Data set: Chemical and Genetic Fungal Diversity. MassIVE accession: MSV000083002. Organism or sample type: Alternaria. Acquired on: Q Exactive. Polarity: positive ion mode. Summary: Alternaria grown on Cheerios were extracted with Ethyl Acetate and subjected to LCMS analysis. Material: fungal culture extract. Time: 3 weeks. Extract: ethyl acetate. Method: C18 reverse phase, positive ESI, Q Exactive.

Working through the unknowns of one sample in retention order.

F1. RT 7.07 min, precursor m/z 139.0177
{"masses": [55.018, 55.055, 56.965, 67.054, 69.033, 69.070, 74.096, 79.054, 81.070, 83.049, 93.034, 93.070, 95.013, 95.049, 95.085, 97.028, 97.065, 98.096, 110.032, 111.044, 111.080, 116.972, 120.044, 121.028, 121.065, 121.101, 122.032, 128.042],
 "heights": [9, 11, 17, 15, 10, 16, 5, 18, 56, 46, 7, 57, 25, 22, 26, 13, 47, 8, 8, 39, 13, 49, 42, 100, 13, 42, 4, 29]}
Fragments with one fitting formula: 55.055 C4H7+. No formula scored well. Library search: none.

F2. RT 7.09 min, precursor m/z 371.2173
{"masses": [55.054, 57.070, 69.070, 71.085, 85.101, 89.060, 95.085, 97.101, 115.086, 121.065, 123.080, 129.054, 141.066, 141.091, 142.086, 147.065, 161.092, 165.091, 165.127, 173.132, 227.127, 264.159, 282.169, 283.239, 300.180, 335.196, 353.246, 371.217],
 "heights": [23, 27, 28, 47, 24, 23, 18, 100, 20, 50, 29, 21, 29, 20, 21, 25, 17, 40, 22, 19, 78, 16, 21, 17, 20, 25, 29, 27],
 "annotation": ["C4H7+", "C4H9+", "C5H9+", "C5H11+", "C6H13+", "", "C7H11+", "C7H13+", "", "C8H9O+", "C8H11O+", "C6H9O3+", "", "C8H13O2+", "", "C6H11O4+", "", "C10H13O2+", "C11H17O+", "C13H17+ loss of C8H15NaO4", "C12H19O4+ loss of C9H13Na", "", "", "", "", "", "", "precursor"]}
Tentative composition C21H32NaO4+. A better scan would help confirm this.

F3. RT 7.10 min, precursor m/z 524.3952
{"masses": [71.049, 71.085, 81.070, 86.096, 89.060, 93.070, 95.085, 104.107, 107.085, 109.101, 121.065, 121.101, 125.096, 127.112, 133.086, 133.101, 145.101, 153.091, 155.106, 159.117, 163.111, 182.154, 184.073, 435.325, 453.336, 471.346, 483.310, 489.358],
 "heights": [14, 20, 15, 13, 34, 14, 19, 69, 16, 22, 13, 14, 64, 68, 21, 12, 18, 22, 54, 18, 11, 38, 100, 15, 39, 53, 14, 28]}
Neutral losses: H2O + NH3 to 489.358. Fragments with one fitting formula: 163.111 C11H15O+, 159.117 C12H15+, 155.106 C9H15O2+, 153.091 C9H13O2+, 145.101 C11H13+, 133.101 C10H13+, 133.086 C6H13O3+, 127.112 C8H15O+, 125.096 C8H13O+, 121.065 C8H9O+, 109.101 C8H13+, 107.085 C8H11+, 104.107 C5H14NO+, 95.085 C7H11+, 93.070 C7H9+, 89.060 C4H9O2+, 86.096 C5H12N+, 81.070 C6H9+, 71.085 C5H11+, 71.049 C4H7O+. Possible markers: 133.086 (polyethylene glycol unit), 104.107 (choline), 89.060 (polyethylene glycol unit). No formula scored well. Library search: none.
